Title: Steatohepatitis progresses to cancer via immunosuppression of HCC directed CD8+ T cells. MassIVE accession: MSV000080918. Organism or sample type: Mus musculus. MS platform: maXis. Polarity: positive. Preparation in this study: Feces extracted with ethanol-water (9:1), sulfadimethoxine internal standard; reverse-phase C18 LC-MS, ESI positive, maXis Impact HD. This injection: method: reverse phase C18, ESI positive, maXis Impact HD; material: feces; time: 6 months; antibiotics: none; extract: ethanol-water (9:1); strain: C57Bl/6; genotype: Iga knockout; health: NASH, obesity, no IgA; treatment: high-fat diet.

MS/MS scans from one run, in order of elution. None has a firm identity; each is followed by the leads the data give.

{"Id": "F1", "RtS": 595, "Precursor": 394.3321, "mzs": [81.0669, 86.0940, 87.0989, 123.1152, 132.0778, 132.1013, 133.1037, 135.0782, 149.0116, 179.1792, 245.2245, 246.2183, 263.2363, 339.2378, 339.2903, 348.3286, 349.3293, 370.7869, 376.2752, 376.3228, 376.7827, 377.2828, 394.3322], "intensities": [4, 53, 3, 2, 2, 100, 11, 4, 4, 4, 8, 2, 12, 4, 2, 13, 5, 2, 14, 5, 5, 4, 45], "ann": ["", "", "", "", "", "C6H14NO2+", "", "", "", "", "C18H29+", "", "C18H31O+", "", "", "", "", "", "", "", "", "", "precursor"]}
Interpretation: A weak lead: FA 18:2 amide of leucine, C24H43NO3, [M+H]+. This scan alone may not settle the call.

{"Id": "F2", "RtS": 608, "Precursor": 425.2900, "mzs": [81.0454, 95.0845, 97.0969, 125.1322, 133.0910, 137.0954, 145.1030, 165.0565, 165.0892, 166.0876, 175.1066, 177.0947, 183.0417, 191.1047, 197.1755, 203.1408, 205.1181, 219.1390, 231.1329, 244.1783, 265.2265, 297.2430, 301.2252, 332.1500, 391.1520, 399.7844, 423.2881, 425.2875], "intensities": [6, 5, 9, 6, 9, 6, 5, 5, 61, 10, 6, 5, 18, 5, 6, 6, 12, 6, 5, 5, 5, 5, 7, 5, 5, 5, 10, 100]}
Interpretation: Best ion formula, uncertain: C24H41O6+. This scan alone may not settle the call.

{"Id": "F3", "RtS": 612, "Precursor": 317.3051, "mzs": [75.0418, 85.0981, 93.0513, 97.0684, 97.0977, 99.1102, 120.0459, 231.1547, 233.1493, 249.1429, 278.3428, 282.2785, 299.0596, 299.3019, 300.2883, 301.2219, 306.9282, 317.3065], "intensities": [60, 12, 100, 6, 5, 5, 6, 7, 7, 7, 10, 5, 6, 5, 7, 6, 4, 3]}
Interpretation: The ion is C19H41O3+. This scan alone may not settle the call. Some main peaks are unassigned, so the spectrum may be mixed.

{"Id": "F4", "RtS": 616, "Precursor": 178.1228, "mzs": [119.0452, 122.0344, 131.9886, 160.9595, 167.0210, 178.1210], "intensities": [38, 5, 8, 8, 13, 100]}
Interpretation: Best ion formula, uncertain: C11H16NO+.

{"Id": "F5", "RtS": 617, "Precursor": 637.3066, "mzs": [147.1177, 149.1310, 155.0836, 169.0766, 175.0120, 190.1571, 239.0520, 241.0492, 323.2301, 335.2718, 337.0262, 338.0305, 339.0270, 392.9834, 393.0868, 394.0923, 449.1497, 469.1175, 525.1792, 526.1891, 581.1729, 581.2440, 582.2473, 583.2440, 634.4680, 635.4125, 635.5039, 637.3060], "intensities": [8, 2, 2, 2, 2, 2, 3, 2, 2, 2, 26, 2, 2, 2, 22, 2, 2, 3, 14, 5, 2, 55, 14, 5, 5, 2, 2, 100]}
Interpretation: No confident formula. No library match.

{"Id": "F6", "RtS": 619, "Precursor": 370.3317, "mzs": [81.0657, 85.0974, 86.0944, 95.0834, 121.0966, 124.0863, 132.1008, 133.1081, 147.1158, 175.0939, 180.1747, 215.1833, 229.1264, 233.2189, 239.2422, 241.2761, 261.1926, 268.1141, 268.1887, 324.3298, 325.3249, 348.0056, 348.3108, 351.3347, 352.3175, 365.2071, 368.1123, 370.3319], "intensities": [4, 5, 57, 4, 2, 2, 100, 3, 2, 2, 2, 4, 3, 3, 4, 4, 3, 2, 3, 10, 2, 3, 3, 2, 7, 2, 2, 49], "ann": ["", "", "", "", "", "", "C6H14NO2+", "", "", "", "", "", "", "", "", "", "", "", "", "", "", "", "", "", "", "", "", "precursor"]}
Interpretation: The ion is C22H44NO3+. This scan alone may not settle the call.

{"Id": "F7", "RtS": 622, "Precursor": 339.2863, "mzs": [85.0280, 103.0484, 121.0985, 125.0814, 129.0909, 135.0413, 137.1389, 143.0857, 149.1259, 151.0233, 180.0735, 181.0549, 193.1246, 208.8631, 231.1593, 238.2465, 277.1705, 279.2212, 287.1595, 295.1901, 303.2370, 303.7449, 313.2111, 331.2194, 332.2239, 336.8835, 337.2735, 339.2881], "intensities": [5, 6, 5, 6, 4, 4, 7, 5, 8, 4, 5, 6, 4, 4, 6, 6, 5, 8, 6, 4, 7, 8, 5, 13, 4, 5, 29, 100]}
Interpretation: By mass alone: 125.0814 C5H9N4+, 85.0280 C4H5O2+. No confident formula. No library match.

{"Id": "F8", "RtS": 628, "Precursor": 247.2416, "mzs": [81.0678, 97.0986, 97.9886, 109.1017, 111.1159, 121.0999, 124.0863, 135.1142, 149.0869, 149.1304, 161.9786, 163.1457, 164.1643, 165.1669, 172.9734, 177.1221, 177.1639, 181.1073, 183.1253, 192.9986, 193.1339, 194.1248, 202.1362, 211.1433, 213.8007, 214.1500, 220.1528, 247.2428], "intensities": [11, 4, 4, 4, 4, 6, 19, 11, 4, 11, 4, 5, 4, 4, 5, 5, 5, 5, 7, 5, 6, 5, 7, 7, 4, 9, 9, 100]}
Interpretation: By mass alone: 111.1159 C8H15+. No confident formula. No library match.

{"Id": "F9", "RtS": 632, "Precursor": 430.3318, "mzs": [83.0825, 95.0853, 109.0994, 120.0793, 121.0815, 121.0989, 125.0935, 131.0503, 149.0613, 149.1313, 166.0858, 167.0899, 191.0436, 265.2533, 384.3253, 412.3223, 427.3528, 428.1631, 428.3545, 430.3355], "intensities": [4, 6, 2, 86, 15, 4, 2, 4, 6, 4, 100, 8, 2, 3, 4, 3, 2, 2, 2, 42], "ann": ["", "C7H11+", "", "C8H10N+", "", "", "", "", "", "C11H17+", "C9H12NO2+", "", "", "", "", "", "", "", "", ""]}
Interpretation: The ion is C27H44NO3+. This scan alone may not settle the call.

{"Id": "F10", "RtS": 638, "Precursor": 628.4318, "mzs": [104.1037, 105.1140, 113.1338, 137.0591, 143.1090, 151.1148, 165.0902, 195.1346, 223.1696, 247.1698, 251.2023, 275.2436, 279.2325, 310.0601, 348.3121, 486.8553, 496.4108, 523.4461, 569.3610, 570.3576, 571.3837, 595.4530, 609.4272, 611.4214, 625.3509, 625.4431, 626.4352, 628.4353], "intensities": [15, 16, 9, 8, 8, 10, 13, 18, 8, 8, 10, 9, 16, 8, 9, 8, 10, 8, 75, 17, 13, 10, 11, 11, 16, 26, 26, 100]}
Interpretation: By mass alone: 165.0902 C10H13O2+, 137.0591 C8H9O2+. No confident formula. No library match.

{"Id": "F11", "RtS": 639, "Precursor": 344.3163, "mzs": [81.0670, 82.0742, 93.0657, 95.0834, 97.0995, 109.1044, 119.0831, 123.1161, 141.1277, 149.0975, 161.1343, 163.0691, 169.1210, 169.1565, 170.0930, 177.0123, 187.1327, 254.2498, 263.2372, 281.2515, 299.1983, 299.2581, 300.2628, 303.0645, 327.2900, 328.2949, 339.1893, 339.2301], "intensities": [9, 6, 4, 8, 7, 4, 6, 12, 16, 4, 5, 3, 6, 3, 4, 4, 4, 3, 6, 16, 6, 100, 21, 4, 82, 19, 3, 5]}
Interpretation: The ion is C20H42NO3+. This scan alone may not settle the call.

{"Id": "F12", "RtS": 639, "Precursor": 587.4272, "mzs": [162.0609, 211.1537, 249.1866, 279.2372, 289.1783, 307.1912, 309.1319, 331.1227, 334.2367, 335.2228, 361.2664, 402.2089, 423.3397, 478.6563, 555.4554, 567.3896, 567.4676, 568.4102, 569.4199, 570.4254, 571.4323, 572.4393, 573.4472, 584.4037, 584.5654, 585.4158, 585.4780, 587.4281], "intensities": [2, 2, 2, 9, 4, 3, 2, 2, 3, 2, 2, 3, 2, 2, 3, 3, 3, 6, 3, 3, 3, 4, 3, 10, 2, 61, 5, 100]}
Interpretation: Best ion formula, uncertain: C34H60NaO6+. This scan alone may not settle the call.

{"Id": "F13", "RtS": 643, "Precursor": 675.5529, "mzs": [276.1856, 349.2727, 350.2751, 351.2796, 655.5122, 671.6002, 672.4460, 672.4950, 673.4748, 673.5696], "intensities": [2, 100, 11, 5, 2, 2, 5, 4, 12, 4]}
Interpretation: Candidate ion formulas, none certain: C37H75N2O8+ (44% of fragment height). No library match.

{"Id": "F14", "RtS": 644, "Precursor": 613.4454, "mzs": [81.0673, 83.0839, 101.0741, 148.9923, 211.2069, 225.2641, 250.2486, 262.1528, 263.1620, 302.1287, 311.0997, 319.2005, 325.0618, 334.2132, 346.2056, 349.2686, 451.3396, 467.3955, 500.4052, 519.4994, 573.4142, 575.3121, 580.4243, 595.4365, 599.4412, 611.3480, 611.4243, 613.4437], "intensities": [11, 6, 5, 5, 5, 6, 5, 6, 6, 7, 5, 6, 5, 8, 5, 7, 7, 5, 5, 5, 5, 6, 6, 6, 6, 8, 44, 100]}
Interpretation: Best ion formula, uncertain: C38H61O6+. This scan alone may not settle the call.

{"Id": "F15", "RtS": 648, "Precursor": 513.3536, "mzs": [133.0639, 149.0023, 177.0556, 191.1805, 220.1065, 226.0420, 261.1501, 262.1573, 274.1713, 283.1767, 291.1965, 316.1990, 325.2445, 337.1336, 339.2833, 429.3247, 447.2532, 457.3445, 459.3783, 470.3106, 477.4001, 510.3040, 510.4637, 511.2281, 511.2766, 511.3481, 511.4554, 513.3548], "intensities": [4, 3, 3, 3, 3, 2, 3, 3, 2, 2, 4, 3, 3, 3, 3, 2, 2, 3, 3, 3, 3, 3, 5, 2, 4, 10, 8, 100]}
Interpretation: Best ion formula, uncertain: C30H50NaO5+. This scan alone may not settle the call.

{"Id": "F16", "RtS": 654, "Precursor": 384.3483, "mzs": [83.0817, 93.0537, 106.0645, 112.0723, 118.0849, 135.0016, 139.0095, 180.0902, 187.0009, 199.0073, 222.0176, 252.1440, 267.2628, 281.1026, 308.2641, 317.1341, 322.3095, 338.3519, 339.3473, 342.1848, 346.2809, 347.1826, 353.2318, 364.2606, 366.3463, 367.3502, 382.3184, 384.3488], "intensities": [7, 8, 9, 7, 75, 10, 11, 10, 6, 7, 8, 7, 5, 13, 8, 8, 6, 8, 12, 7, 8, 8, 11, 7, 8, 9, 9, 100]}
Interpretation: By mass alone: 106.0645 C7H8N+, 93.0537 C3H9O3+. No confident formula. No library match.

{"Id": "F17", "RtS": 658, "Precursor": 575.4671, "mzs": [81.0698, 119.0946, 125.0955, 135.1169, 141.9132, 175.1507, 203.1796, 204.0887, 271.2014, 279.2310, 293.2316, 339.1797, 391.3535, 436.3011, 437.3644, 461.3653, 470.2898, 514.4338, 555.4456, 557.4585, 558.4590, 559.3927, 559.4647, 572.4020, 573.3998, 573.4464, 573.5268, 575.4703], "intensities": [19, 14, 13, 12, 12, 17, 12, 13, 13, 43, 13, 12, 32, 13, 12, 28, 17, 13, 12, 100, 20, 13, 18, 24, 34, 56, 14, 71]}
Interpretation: By mass alone: 125.0955 C8H13O+, 81.0698 C6H9+. No confident formula. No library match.

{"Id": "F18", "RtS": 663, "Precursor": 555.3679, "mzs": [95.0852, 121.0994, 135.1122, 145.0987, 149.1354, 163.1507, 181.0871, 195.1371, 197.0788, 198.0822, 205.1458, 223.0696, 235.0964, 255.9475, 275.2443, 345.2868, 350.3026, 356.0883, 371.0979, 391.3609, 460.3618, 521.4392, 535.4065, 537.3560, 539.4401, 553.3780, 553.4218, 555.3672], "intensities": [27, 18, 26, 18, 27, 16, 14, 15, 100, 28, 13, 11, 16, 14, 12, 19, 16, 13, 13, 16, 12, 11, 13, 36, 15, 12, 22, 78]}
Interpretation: Best ion formula, uncertain: C34H51O6+. Some main peaks are unassigned, so the spectrum may be mixed.

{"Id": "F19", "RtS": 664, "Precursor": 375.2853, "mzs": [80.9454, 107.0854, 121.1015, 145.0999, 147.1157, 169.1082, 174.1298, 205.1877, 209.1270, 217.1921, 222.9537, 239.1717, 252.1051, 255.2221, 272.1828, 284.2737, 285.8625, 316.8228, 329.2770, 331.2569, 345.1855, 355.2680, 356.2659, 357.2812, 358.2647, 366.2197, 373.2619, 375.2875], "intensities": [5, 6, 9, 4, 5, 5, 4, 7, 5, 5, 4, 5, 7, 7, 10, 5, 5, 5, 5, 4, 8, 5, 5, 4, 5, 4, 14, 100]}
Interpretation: Precursor loses CH2O2 to 329.2770. By mass alone: 147.1157 C11H15+, 107.0854 C8H11+. No confident formula. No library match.
